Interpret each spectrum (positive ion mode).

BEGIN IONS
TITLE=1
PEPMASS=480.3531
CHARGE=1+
60.0449 35 C2H6NO+
67.0546 19 C5H7+
69.0703 18 C5H9+
74.0604 22 C3H8NO+
81.0701 48 C6H9+
84.0446 23 C4H6NO+
85.0287 26 C4H5O2+
86.0602 31 C4H8NO+
93.0700 22 C7H9+
95.0857 31 C7H11+
97.0285 22 C5H5O2+
107.0857 21 C8H11+
109.1014 32 C8H13+
121.1015 18 C9H13+
123.1169 32 C9H15+
126.0221 17
135.0806 28 C9H11O+
149.0963 100 C10H13O+
175.1120 42 C12H15O+
189.1276 76 C13H17O+
203.0529 24
203.1433 18 C14H19O+
206.1026 100 C8H16NO5+
342.3006 25 C20H40NO3+ loss of C4H10O5
427.3230 15
444.3326 22 C24H46NO6+ loss of 2 H2O
462.3434 49 C24H48NO7+ loss of H2O
480.3539 22 precursor
END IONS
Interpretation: Best ion formula, uncertain: C24H50NO8+. This scan alone may not settle the call. Confidence 0.90. Elutes at 4.4 min.

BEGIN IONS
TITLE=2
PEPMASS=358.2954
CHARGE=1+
67.0546 4
81.0701 5 C6H9+
84.0810 8 C5H10N+
85.0286 17 C4H5O2+
93.0700 4
95.0856 4 C7H11+
105.0336 34 C7H5O+
107.0856 3
121.1014 3
163.0756 100 C10H11O2+ loss of C10H29NO2
358.2958 5 precursor
END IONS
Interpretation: Best ion formula, uncertain: C20H40NO4+. This scan alone may not settle the call. Confidence 0.79. Elutes at 4.5 min.

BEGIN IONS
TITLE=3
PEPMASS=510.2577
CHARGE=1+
70.0655 7 C4H8N+
81.0701 6 C6H9+
86.0966 14 C5H12N+
95.0856 6 C7H11+
107.0857 4 C8H11+
109.1013 6 C8H13+
123.1170 4 C9H15+
126.0221 6
138.0527 74 C5H9NNaO2+
149.0963 10 C10H13O+
151.0753 4 C9H11O2+
154.0840 13 C6H13NNaO2+
165.0914 5 C10H13O2+
187.0367 12 C9H8NaO3+
189.1276 7 C13H17O+
251.1369 16 C11H20N2NaO3+
254.1154 38 C14H17NNaO2+
255.1187 7
267.1682 6 C12H24N2NaO3+
281.1263 8 C15H18N2NaO2+
282.1105 6 C15H17NNaO3+
300.1209 51 C15H19NNaO4+
301.1241 10
367.1996 16 C20H28N2NaO3+ loss of C6H9NO3
395.1938 4 C21H28N2NaO4+ loss of C5H9NO2
413.2051 56 C21H30N2NaO5+ loss of C5H7NO
414.2085 13
510.2578 100 precursor
END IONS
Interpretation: C26H37N3NaO6+; most likely C26H37N3O6 as [M+Na]+. No structure assigned. Confidence 0.72. Elutes at 4.4 min.

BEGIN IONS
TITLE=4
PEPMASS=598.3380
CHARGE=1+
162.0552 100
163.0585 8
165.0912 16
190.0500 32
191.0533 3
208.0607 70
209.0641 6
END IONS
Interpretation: Tentative formulas, best first: C34H48NO8+, score 0.65. Under C34H48NO8+: main product ions: 208.0607 C10H10NO4+, 190.0500 C10H8NO3+, 165.0912 C10H13O2+, 162.0552 C9H8NO2+. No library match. Elutes at 4.4 min.

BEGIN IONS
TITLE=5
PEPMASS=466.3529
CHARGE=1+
67.0546 14 C5H7+
75.0267 12
81.0702 24 C6H9+
93.0701 15 C7H9+
95.0856 23 C7H11+
104.1071 16
107.0857 12 C8H11+
109.1013 19 C8H13+
114.0915 35
121.1014 12 C9H13+
131.1181 17
133.1013 11 C10H13+
135.0806 17 C9H11O+
147.0804 11 C10H11O+
151.0756 10 C9H11O2+
161.0962 14 C11H13O+
175.0755 18 C11H11O2+
175.1120 34 C12H15O+
184.0736 19 C9H12O4+•
189.1277 15 C13H17O+
245.1902 12 C17H25O+
255.1749 10 C18H23O+
273.1850 12
344.2588 13
395.2950 11 C27H39O2+ loss of H9NO3
403.2960 100
404.2996 28
413.3053 13 C27H41O3+ loss of 2 H2O + NH3
END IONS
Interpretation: Composition C27H48NO5+; not identified further. Likely class: Steroids and steroid derivatives. This scan alone may not settle the call. Confidence 0.97. Elutes at 4.5 min.

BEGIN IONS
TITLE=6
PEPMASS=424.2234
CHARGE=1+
81.0701 3
84.0810 41 C5H10N+
86.0966 7 C5H12N+
91.0543 4
103.0543 3
105.0700 6 C8H9+
106.0652 3
120.0809 100 C8H10N+
121.0842 7
130.0654 10 C9H8N+
148.0759 52 C9H10NO+
149.0793 5
149.0963 5 C10H13O+
166.0865 5 C9H12NO2+
186.1279 25 C13H16N+
187.1313 3
189.1276 4 C13H17O+
214.1228 5 C14H16NO+
222.1280 6 C16H16N+
231.1495 61 C14H19N2O+ loss of C10H11NO3
232.1530 9
277.1550 40 C15H21N2O3+ loss of C9H9NO
278.1585 6
333.1964 13 C22H25N2O+ loss of C2H5NO3
334.2000 4
379.2021 15 C23H27N2O3+ loss of CH3NO
380.2055 5
424.2235 5 precursor
END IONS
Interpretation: C24H30N3O4+; most likely C24H29N3O4 as [M+H]+. No structure assigned. Likely class: Carboxylic acids and derivatives. Confidence 0.78. Elutes at 4.4 min.

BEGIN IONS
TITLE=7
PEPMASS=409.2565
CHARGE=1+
60.0813 3
67.0547 6 C5H7+
69.0703 2 C5H9+
72.0812 2
79.0546 2 C6H7+
81.0701 6 C6H9+
85.0286 3 C4H5O2+
91.0543 3 C7H7+
93.0700 4 C7H9+
95.0857 5 C7H11+
97.1013 2 C7H13+
107.0856 3 C8H11+
109.1013 4 C8H13+
119.0857 6 C9H11+
121.1012 3 C9H13+
123.1170 2 C9H15+
133.1013 6 C10H13+
135.1169 2 C10H15+
147.1171 3 C11H15+
153.1275 2 C10H17O+
161.1327 2 C12H17+
175.1122 2 C12H15O+
189.1640 6 C14H21+
269.1362 4 C12H22NaO5+ loss of C9H16O
279.2322 11 C18H31O2+ loss of C3H7NaO4
295.1521 2 C14H24NaO5+ loss of C7H14O
311.2584 2 C19H35O3+ loss of C2H3NaO3
409.2565 100 precursor
END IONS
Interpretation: C21H38NaO6+; most likely C21H38O6 as [M+Na]+. No structure assigned. This ion alone may not settle the call. Confidence 0.84. Elutes at 4.4 min.

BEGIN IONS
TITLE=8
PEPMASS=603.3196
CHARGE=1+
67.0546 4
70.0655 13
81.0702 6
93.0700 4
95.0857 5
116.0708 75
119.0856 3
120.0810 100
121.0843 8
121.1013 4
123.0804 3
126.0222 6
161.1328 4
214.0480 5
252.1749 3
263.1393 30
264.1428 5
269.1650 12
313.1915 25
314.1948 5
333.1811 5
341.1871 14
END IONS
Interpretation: Fragments with one fitting formula: 120.0810 C8H10N+, 116.0708 C5H10NO2+, 81.0702 C6H9+, 70.0655 C4H8N+. Possible markers: 120.0810 (phenylalanine immonium). Formula: undetermined. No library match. Elutes at 4.5 min.

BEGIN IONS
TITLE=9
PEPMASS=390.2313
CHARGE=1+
67.0546 35 C5H7+
69.0703 19 C5H9+
79.0545 54 C6H7+
81.0701 57 C6H9+
83.0857 13 C6H11+
85.0286 66 C4H5O2+
91.0543 13 C7H7+
93.0700 94 C7H9+
95.0856 48 C7H11+
105.0700 19 C8H9+
107.0856 68 C8H11+
109.1013 29 C8H13+
119.0857 22 C9H11+
121.1013 85 C9H13+
131.0857 12 C10H11+
133.1013 28 C10H13+
135.1170 100 C10H15+
145.1013 16 C11H13+
147.1170 23 C11H15+
149.0235 35 C8H5O3+
149.1327 63 C11H17+
159.1170 18 C12H15+
161.1326 17 C12H17+
163.1483 18 C12H19+
241.1952 13 C18H25+ loss of CH11NO5S
259.2059 15 C18H27O+ loss of CH9NO4S
291.2320 81 C19H31O2+ loss of H5NO3S
292.2355 17
END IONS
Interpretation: Best ion formula, uncertain: C19H36NO5S+. This ion alone may not settle the call. Confidence 0.62. Elutes at 4.4 min.

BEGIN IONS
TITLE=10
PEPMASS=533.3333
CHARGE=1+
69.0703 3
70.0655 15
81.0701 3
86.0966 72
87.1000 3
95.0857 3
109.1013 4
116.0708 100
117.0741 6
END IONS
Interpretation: Fragments with one fitting formula: 116.0708 C5H10NO2+, 86.0966 C5H12N+, 70.0655 C4H8N+. Possible markers: 86.0966 (leucine or isoleucine immonium). Formula: undetermined. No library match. Elutes at 4.4 min.

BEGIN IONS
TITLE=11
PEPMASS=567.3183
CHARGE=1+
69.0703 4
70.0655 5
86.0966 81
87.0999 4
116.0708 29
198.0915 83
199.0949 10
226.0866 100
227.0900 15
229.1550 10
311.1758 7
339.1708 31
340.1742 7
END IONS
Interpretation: Fragments with one fitting formula: 116.0708 C5H10NO2+, 86.0966 C5H12N+. Possible markers: 86.0966 (leucine or isoleucine immonium). Tentative formulas, best first: C31H43N4O6+, score 0.17. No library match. Elutes at 4.5 min.

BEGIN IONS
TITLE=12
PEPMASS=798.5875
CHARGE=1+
67.0547 9 C5H7+
81.0701 22 C6H9+
85.0285 6 C4H5O2+
95.0857 21 C7H11+
103.0391 10 C4H7O3+
109.1014 11 C8H13+
123.1171 7 C9H15+
127.0391 11 C6H7O3+
135.1169 6 C10H15+
137.1327 7 C10H17+
145.0496 9 C6H9O4+
145.1014 14 C11H13+
149.1327 8 C11H17+
163.0601 5 C6H11O5+
163.1482 5 C12H19+
173.1329 6 C13H17+
243.2112 8 C18H27+
261.2220 9 C18H29O+
293.2477 74 C19H33O2+
309.2579 49 C23H33+
310.2615 11
337.2530 17 C24H33O+
355.2634 43 C24H35O2+
356.2671 10
373.2741 73 C24H37O3+
374.2775 17
391.2847 100 C24H39O4+
392.2880 28
END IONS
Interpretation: Tentatively 12-Ketolithocholic acid, CC(CCC(=O)O)C1CCC2C3CCC4CC(O)CCC4(C)C3CC(=O)C12C or a related isomer (C24H38O4, [2M+NH4]+). This ion alone may not settle the call. Confidence 0.64. Elutes at 4.5 min.

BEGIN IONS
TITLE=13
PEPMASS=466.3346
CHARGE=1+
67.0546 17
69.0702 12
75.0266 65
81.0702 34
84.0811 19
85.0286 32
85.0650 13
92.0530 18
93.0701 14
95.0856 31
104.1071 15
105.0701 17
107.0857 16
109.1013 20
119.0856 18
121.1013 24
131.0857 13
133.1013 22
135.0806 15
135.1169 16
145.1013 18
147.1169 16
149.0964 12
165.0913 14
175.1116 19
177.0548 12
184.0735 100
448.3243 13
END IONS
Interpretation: Mass differences fit H2O to 448.3243. Fragments with one fitting formula: 165.0913 C10H13O2+, 149.0964 C10H13O+, 147.1169 C11H15+, 145.1013 C11H13+, 135.1169 C10H15+, 135.0806 C9H11O+, 133.1013 C10H13+, 131.0857 C10H11+, 121.1013 C9H13+, 119.0856 C9H11+, 109.1013 C8H13+, 107.0857 C8H11+, 105.0701 C8H9+, 104.1071 C5H14NO+, 95.0856 C7H11+, 93.0701 C7H9+, 85.0650 C5H9O+, 85.0286 C4H5O2+, 84.0811 C5H10N+, 81.0702 C6H9+, 69.0702 C5H9+, 67.0546 C5H7+. Possible markers: 84.0811 (lysine or pipecolate immonium). Formula: undetermined. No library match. Elutes at 4.5 min.

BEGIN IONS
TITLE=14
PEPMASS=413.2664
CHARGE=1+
57.0704 4 C4H9+
60.0813 21
67.0546 15 C5H7+
69.0703 13 C5H9+
71.0859 5 C5H11+
79.0545 5 C6H7+
81.0701 23 C6H9+
83.0857 8 C6H11+
85.0286 100 C4H5O2+
93.0701 12 C7H9+
95.0857 26 C7H11+
97.0649 4
97.1013 8 C7H13+
99.0805 4 C6H11O+
107.0857 11 C8H11+
109.1013 22 C8H13+
111.1170 4 C8H15+
119.0857 5 C9H11+
121.1014 25 C9H13+
123.1170 11 C9H15+
133.1013 4 C10H13+
135.1170 15 C10H15+
144.1021 9
145.0497 5 C6H9O4+
149.1326 4
170.0601 5
191.1795 10 C14H23+
413.2666 80 precursor
END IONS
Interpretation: Best ion formula, uncertain: C24H38NaO4+. This scan alone may not settle the call. Confidence 0.83. Elutes at 4.5 min.
Candidates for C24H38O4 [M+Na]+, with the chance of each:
3a,7k-chenodeoxy-cholic-acid, CC(CCC(=O)O)C1CCC2C3C(=O)CC4CC(O)CCC4(C)C3CCC12C 8%
12alpha-hydroxy-3-oxo-5beta-cholan-24-oate, CC(CCC(=O)O)C1CCC2C3CCC4CC(=O)CCC4(C)C3CC(O)C12C 4%
something else 88%

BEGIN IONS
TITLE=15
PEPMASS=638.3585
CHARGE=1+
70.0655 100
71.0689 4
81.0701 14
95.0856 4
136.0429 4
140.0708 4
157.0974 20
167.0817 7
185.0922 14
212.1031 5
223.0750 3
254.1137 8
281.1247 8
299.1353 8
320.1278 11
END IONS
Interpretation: Fragments with one fitting formula: 167.0817 C8H11N2O2+, 157.0974 C7H13N2O2+, 81.0701 C6H9+, 70.0655 C4H8N+. Possible markers: 70.0655 (proline immonium). Formula: undetermined. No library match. Elutes at 4.5 min.

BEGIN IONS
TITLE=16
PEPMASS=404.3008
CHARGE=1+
67.0546 71 C5H7+
69.0703 19 C5H9+
71.0859 34 C5H11+
79.0545 28 C6H7+
81.0701 69 C6H9+
83.0857 21 C6H11+
91.0544 19 C7H7+
93.0700 58 C7H9+
95.0856 40 C7H11+
99.0805 29 C6H11O+
107.0856 32 C8H11+
109.1013 63 C8H13+
119.0857 19 C9H11+
121.1013 27 C9H13+
126.0221 37
133.1013 24 C10H13+
135.1169 23 C10H15+
149.1327 43 C11H17+
151.1119 20 C10H15O+
155.1068 23 C9H15O2+
159.1171 47 C12H15+
161.1326 21 C12H17+
173.1174 31 C9H17O3+
177.1275 33 C12H17O+
229.1437 81 C12H21O4+ loss of C9H21NO2
269.1750 100
277.2165 29 C18H29O2+ loss of C3H13NO4
351.2533 28 C21H35O4+ loss of 2 H2O + NH3
END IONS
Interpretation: C21H42NO6+; most likely C21H38O6 as [M+NH4]+. No structure assigned. Confidence 0.95. Elutes at 4.4 min.

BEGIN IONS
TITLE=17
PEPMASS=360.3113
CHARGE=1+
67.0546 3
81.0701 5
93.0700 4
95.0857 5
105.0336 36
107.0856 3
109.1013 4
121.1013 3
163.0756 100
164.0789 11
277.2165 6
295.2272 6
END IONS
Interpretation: Best ion formula, uncertain: C20H42NO4+. This spectrum alone may not be enough to confirm it. Elutes at 4.5 min.

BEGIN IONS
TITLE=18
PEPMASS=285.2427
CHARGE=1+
55.0548 43 C4H7+
57.0704 21 C4H9+
67.0547 37 C5H7+
69.0703 100 C5H9+
79.0545 18 C6H7+
81.0701 94 C6H9+
83.0857 80 C6H11+
91.0543 16 C7H7+ loss of C10H26O3
93.0700 31 C7H9+ loss of C10H24O3
95.0856 99 C7H11+ loss of C10H22O3
97.0650 17 C6H9O+ loss of C11H24O2
97.1013 84 C7H13+ loss of C10H20O3
105.0700 17 C8H9+ loss of C9H24O3
107.0856 31 C8H11+ loss of C9H22O3
109.1013 51 C8H13+ loss of C9H20O3
111.1169 33 C8H15+ loss of C9H18O3
119.0857 26 C9H11+ loss of C8H22O3
121.1013 69 C9H13+ loss of C8H20O3
123.1169 28 C9H15+ loss of C8H18O3
133.1013 41 C10H13+ loss of C7H20O3
135.1170 73 C10H15+ loss of C7H18O3
137.1328 16 C10H17+ loss of C7H16O3
139.1119 22 C9H15O+ loss of C8H18O2
147.1171 35 C11H15+ loss of C6H18O3
149.1327 17 C11H17+ loss of C6H16O3
161.1327 34
217.1954 59 C16H25+ loss of CH8O3
235.2059 43 C16H27O+ loss of CH6O2
END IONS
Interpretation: Composition C17H33O3+; not identified further. Likely class: Fatty Acyls. Confidence 1.00. Elutes at 4.5 min.

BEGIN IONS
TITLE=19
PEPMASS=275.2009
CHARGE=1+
55.0548 19 C4H7+
60.0449 100
67.0546 20 C5H7+
69.0704 20 C5H9+
71.0495 12 C4H7O+
81.0701 41 C6H9+ loss of C12H18O2
83.0858 24 C6H11+ loss of C12H16O2
93.0701 21 C7H9+ loss of C11H18O2
95.0856 49 C7H11+ loss of C11H16O2
105.0701 24 C8H9+ loss of C10H18O2
107.0856 21 C8H11+ loss of C10H16O2
109.1014 27 C8H13+ loss of C10H14O2
119.0857 25 C9H11+ loss of C9H16O2
121.1013 29 C9H13+ loss of C9H14O2
131.0855 19 C10H11+ loss of C8H16O2
133.1013 22 C10H13+ loss of C8H14O2
135.0805 22 C9H11O+ loss of C9H16O
145.1014 16 C11H13+ loss of C7H14O2
151.0757 12 C9H11O2+ loss of C9H16
157.1013 16 C12H13+ loss of C6H14O2
159.1172 25 C12H15+ loss of C6H12O2
171.1169 13 C13H15+ loss of C5H12O2
173.1328 37 C13H17+ loss of C5H10O2
226.2534 22
256.2639 90
257.1912 14 C18H25O+ loss of H2O
257.2675 21
275.2008 37 precursor
END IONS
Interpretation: Composition C18H27O2+; not identified further. Confidence 1.00. Elutes at 4.4 min.

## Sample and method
Organism: Mus musculus
Acquired on: Q Exactive
Material: feces
Method: C18 positive mode DDA Q Exactive
Dataset: Maternal Infant Mouse Antibiotics
Accession: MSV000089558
